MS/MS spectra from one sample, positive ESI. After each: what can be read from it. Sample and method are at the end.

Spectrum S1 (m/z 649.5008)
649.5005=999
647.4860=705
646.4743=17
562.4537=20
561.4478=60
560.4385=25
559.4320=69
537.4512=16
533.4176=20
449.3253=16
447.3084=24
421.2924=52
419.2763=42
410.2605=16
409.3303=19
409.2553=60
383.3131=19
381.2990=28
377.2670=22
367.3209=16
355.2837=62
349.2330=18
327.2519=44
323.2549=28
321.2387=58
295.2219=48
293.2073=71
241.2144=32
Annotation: Candidate ion formulas, none certain: C39H69O7+ (95% of fragment height). If right, neutral C39H68O7, [M+H]+. Under C39H69O7+: main product ions: 561.4478 C35H61O5+, 559.4320 C35H59O5+, 421.2924 C25H41O5+, 419.2763 C25H39O5+, 409.2553 C23H37O6+, 355.2837 C21H39O4+, 327.2519 C19H35O4+, 323.2549 C20H35O3+, 321.2387 C20H33O3+, 293.2073 C18H29O3+, 241.2144 C15H29O2+. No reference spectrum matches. It comes off at 668 s.

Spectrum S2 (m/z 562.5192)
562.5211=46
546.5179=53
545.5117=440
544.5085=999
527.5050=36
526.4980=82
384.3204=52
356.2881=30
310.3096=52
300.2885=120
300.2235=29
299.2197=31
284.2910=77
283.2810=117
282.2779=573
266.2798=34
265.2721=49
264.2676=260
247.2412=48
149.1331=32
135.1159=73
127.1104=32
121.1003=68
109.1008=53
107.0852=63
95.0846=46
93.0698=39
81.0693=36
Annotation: A weak lead: Cer 36:3;O2, C36H67NO3, [M+H]+. Confidence 0.55. It comes off at 645 s.
Fragment ions: 95.0846: C7H11+; 107.0852: C8H11+; 109.1008: C8H13+; 121.1003: C9H13+; 135.1159: C10H15+; 247.2412: C18H31+; 264.2676: C18H34N+; 282.2779: C18H36NO+; 284.2910: C18H38NO+; 300.2885: C18H38NO2+; 310.3096: C20H40NO+; 526.4980: C36H64NO+ (2 H2O lost); 544.5085: C36H66NO2+ (H2O lost); 562.5211: C36H68NO3+ precursor

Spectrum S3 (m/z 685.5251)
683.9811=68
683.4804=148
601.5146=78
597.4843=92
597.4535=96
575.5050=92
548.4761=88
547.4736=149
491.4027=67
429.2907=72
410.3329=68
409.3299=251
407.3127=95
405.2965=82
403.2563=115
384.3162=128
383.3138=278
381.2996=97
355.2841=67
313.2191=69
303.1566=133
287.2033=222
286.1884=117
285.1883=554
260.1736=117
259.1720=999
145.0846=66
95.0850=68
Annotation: Low-mass fragments fit 95.0850 C7H11+. No confident formula. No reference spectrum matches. It comes off at 660 s.

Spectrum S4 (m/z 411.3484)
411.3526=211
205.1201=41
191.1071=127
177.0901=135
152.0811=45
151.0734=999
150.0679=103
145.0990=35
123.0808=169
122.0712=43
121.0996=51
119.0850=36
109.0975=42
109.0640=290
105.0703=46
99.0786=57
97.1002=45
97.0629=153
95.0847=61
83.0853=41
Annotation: Low-mass fragments fit 95.0847 C7H11+. Candidate ion formulas, none certain: C25H47O4+ (78% of fragment height). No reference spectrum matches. It comes off at 650 s.

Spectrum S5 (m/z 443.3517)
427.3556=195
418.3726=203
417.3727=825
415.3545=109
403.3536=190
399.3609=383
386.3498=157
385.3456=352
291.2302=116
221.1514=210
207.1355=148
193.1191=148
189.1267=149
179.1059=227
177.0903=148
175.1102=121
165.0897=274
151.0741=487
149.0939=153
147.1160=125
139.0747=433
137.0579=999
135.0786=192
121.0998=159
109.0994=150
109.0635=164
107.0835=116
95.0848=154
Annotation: Best ion formula, uncertain: C29H47O3+. Confidence 0.79. It comes off at 616 s.
Fragment ions: 95.0848: C7H11+; 107.0835: C8H11+; 109.0635: C7H9O+; 109.0994: C8H13+; 121.0998: C9H13+; 135.0786: C9H11O+; 137.0579: C8H9O2+; 139.0747: C8H11O2+; 147.1160: C11H15+; 149.0939: C10H13O+; 151.0741: C9H11O2+; 165.0897: C10H13O2+; 175.1102: C12H15O+; 177.0903: C11H13O2+; 179.1059: C11H15O2+; 189.1267: C13H17O+; 207.1355: C13H19O2+; 221.1514: C14H21O2+; 291.2302: C19H31O2+; 385.3456: C27H45O+ (C2H2O2 lost); 399.3609: C28H47O+ (CO2 lost); 415.3545: C28H47O2+ (CO lost)

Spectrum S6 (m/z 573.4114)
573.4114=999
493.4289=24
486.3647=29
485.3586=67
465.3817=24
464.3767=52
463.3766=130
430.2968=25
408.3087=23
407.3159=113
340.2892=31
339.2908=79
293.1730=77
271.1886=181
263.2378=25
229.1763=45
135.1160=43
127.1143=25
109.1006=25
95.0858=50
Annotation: Best ion formula, uncertain: C33H58NaO6+. It comes off at 656 s.
Fragment ions: 95.0858: C7H11+; 109.1006: C8H13+; 135.1160: C10H15+; 229.1763: C13H25O3+; 271.1886: C15H27O4+; 293.1730: C17H25O4+; 463.3766: C29H51O4+; 573.4114: C33H58NaO6+ precursor

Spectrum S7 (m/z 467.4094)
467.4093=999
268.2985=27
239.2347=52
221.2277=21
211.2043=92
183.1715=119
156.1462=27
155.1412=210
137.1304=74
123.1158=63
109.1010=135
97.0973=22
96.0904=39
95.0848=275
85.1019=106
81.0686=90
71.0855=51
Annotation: Candidate ion formulas, none certain: C29H55O4+ (74% of fragment height). If right, neutral C29H54O4, [M+H]+. Under C29H55O4+: fragments: 239.2347 C16H31O+, 211.2043 C14H27O+, 183.1715 C12H23O+, 155.1412 C10H19O+, 137.1304 C10H17+, 123.1158 C9H15+, 109.1010 C8H13+, 95.0848 C7H11+, 81.0686 C6H9+, 71.0855 C5H11+. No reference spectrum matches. It comes off at 653 s.

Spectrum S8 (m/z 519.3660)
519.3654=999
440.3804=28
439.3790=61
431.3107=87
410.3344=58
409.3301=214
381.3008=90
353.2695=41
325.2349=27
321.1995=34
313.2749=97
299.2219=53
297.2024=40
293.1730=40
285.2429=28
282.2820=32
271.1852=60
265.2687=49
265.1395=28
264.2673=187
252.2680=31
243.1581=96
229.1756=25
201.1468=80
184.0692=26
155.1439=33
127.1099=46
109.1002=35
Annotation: C29H52NaO6+; most likely C29H52O6 as [M+Na]+. No structure assigned. Likely class: Glycerolipids. Confidence 0.83. It comes off at 626 s.
Fragment ions: 109.1002: C8H13+; 127.1099: C8H15O+; 201.1468: C11H21O3+; 243.1581: C13H23O4+; 271.1852: C13H28NaO4+; 293.1730: C17H25O4+; 321.1995: C17H30NaO4+; 409.3301: C25H45O4+; 519.3654: C29H52NaO6+ precursor

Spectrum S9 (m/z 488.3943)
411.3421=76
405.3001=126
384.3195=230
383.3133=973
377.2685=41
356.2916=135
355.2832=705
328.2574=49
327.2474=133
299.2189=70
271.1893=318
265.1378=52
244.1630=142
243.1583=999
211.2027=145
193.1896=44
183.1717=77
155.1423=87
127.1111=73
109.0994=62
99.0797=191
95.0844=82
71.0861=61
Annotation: Best ion formula, uncertain: C27H54NO6+. It comes off at 622 s.
Fragment ions: 71.0861: C5H11+; 95.0844: C7H11+; 99.0797: C6H11O+; 109.0994: C8H13+; 127.1111: C8H15O+; 155.1423: C10H19O+; 183.1717: C12H23O+; 211.2027: C14H27O+; 243.1583: C13H23O4+; 271.1893: C15H27O4+; 299.2189: C17H31O4+; 355.2832: C21H39O4+; 356.2916: C24H38NO+; 383.3133: C23H43O4+; 411.3421: C25H47O4+ (C2H7NO2 lost)

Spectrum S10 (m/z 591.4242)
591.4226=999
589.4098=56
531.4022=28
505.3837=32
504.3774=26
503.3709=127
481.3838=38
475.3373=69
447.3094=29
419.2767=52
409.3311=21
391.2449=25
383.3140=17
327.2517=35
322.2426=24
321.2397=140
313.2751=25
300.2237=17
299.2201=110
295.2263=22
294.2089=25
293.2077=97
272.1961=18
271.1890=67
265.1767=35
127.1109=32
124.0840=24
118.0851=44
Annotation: C33H60NaO7+; most likely C33H60O7 as [M+Na]+. No structure assigned. Confidence 0.72. It comes off at 620 s.
Fragment ions: 127.1109: C8H15O+; 271.1890: C15H27O4+; 295.2263: C18H31O3+; 299.2201: C17H31O4+; 327.2517: C19H35O4+; 383.3140: C23H43O4+; 391.2449: C21H36NaO5+; 409.3311: C25H45O4+; 419.2767: C23H40NaO5+; 475.3373: C27H48NaO5+; 503.3709: C31H51O5+ (C2H9NaO2 lost); 531.4022: C33H55O5+ (H5NaO2 lost); 591.4226: C33H60NaO7+ precursor

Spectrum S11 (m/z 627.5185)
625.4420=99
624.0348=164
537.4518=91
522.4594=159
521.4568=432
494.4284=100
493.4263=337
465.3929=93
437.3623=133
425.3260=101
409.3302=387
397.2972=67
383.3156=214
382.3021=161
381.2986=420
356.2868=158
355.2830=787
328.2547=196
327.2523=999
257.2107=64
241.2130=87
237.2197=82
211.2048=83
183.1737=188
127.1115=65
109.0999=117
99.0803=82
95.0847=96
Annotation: Low-mass fragments fit 127.1115 C8H15O+, 95.0847 C7H11+. No confident formula. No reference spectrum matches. It comes off at 667 s.

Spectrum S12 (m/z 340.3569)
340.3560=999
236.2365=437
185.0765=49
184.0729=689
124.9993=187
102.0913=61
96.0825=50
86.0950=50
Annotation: Low-mass fragments fit 102.0913 C5H12NO+, 86.0950 C5H12N+. Candidate ion formulas, none certain: C22H46NO+ (46% of fragment height). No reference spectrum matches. It comes off at 619 s.

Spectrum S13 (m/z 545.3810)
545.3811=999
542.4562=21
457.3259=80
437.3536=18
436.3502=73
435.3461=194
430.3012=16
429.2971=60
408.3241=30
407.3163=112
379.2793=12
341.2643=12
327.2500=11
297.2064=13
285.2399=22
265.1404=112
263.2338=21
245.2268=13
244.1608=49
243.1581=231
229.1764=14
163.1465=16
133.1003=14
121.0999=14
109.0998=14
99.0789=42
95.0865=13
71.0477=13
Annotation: Low-mass fragments fit 163.1465 C12H19+, 133.1003 C10H13+, 121.0999 C9H13+. No confident formula. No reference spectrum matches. It comes off at 631 s.

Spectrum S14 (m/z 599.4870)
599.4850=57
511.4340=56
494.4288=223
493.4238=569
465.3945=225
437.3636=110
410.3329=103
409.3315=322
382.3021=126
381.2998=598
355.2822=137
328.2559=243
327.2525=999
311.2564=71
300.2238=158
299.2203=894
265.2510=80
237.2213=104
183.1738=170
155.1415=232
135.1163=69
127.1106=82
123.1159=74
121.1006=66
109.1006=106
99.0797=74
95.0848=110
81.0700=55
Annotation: Best ion formula, uncertain: C35H67O7+. Confidence 0.54. It comes off at 639 s.
Fragment ions: 81.0700: C6H9+; 95.0848: C7H11+; 99.0797: C6H11O+; 109.1006: C8H13+; 121.1006: C9H13+; 123.1159: C9H15+; 127.1106: C8H15O+; 135.1163: C10H15+; 155.1415: C10H19O+; 183.1738: C12H23O+; 237.2213: C16H29O+; 265.2510: C18H33O+; 299.2203: C17H31O4+; 311.2564: C19H35O3+; 327.2525: C19H35O4+; 355.2822: C21H39O4+; 381.2998: C23H41O4+; 493.4238: C31H57O4+; 511.4340: C31H59O5+ (C4H8O2 lost); 599.4850: C35H67O7+ precursor

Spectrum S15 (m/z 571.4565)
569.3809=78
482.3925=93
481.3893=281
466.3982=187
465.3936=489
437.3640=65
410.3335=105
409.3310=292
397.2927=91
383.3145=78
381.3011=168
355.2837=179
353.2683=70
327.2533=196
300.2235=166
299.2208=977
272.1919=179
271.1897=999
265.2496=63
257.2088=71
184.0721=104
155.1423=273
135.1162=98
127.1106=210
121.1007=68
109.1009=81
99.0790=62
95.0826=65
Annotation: Best ion formula, uncertain: C33H63O7+. It comes off at 618 s.
Fragment ions: 99.0790: C6H11O+; 109.1009: C8H13+; 121.1007: C9H13+; 127.1106: C8H15O+; 135.1162: C10H15+; 155.1423: C10H19O+; 257.2088: C15H29O3+; 265.2496: C18H33O+; 271.1897: C15H27O4+; 299.2208: C17H31O4+; 353.2683: C21H37O4+; 355.2837: C21H39O4+; 383.3145: C23H43O4+; 397.2927: C23H41O5+; 409.3310: C25H45O4+; 465.3936: C29H53O4+

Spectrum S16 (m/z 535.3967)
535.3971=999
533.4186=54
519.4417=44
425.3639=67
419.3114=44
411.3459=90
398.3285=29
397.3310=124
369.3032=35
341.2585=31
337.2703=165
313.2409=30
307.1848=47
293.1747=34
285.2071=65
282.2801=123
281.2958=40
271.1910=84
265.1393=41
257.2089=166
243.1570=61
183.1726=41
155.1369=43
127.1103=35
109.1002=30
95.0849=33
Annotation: The ion is C30H56NaO6+. Likely class: Glycerolipids. A better scan would help confirm this. Confidence 0.92. It comes off at 660 s.
Fragment ions: 95.0849: C7H11+; 109.1002: C8H13+; 127.1103: C8H15O+; 183.1726: C12H23O+; 243.1570: C13H23O4+; 257.2089: C15H29O3+; 293.1747: C17H25O4+; 307.1848: C16H28NaO4+; 397.3310: C24H45O4+; 411.3459: C25H47O4+; 419.3114: C24H44NaO4+; 535.3971: C30H56NaO6+ precursor

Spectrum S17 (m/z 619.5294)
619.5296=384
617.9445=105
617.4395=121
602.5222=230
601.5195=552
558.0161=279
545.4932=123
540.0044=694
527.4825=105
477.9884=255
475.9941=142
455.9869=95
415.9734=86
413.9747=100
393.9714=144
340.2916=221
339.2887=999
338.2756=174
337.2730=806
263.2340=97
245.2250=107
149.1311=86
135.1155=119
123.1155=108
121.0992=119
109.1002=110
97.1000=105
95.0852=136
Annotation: C39H71O5+; most likely C39H70O5 as [M+H]+. No structure assigned. It comes off at 671 s.

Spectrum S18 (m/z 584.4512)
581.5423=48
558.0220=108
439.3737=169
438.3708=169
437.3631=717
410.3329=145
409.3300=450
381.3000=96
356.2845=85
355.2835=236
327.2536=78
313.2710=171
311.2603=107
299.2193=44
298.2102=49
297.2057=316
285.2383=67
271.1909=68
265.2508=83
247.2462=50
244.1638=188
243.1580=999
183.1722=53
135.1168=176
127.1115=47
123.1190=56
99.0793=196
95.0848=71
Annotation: Candidate ion formulas, none certain: C33H62NO7+ (86% of fragment height). Under C33H62NO7+: main product ions: 439.3737 C27H51O4+, 438.3708 C30H48NO+, 409.3300 C25H45O4+, 355.2835 C21H39O4+, 313.2710 C19H37O3+, 299.2193 C17H31O4+, 285.2383 C17H33O3+, 265.2508 C18H33O+, 243.1580 C13H23O4+, 183.1722 C12H23O+, 135.1168 C10H15+, 127.1115 C8H15O+, 99.0793 C6H11O+, 95.0848 C7H11+. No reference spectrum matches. It comes off at 654 s.

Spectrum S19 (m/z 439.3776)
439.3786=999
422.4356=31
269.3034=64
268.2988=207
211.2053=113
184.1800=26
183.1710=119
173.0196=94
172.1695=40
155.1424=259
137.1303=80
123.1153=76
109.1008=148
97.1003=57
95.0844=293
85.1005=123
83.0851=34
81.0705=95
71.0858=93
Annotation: The ion is C27H51O4+. Confidence 0.99. It comes off at 624 s.
Fragment ions: 71.0858: C5H11+; 81.0705: C6H9+; 83.0851: C6H11+; 85.1005: C6H13+; 95.0844: C7H11+; 97.1003: C7H13+; 109.1008: C8H13+; 123.1153: C9H15+; 137.1303: C10H17+; 155.1424: C10H19O+; 211.2053: C14H27O+; 439.3786: C27H51O4+ precursor

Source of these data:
Source given for the study: food metagenome
MS platform: maXis
Extract: ethanol-water (19:1)
Food source: complex
Material: Bechamel Lasagna
Method: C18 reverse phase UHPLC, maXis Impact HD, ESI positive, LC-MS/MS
Data set: GFOP - Food - Italy - Italy plate1
Keywords: food, Italy
Accession: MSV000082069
